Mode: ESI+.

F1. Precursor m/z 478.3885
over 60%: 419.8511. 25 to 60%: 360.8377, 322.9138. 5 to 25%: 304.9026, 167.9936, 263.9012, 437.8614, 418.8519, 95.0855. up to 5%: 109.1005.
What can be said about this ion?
Ion formula probably C29H52NO4+. A better scan would help confirm this. Much of the strong signal is not assigned to this ion. Retention time: 89.6 min.

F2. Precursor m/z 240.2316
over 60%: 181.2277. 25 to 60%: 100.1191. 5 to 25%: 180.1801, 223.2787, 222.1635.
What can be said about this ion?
Ion formula probably C15H30NO+. A better scan would help confirm this. Much of the strong signal is not assigned to this ion. Retention time: 89.8 min.

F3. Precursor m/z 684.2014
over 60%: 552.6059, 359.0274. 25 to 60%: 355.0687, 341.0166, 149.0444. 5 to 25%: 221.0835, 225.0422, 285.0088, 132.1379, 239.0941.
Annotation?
Likely siloxane background ion. Retention time: 89.8 min.

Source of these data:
Species: Homo sapiens
Instrument: LTQ Orbitrap Velos
Treatment: icMERS-CoV infection
Material: primary lung fibroblasts
Method: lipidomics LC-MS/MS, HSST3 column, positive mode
Time: 36 h
Title: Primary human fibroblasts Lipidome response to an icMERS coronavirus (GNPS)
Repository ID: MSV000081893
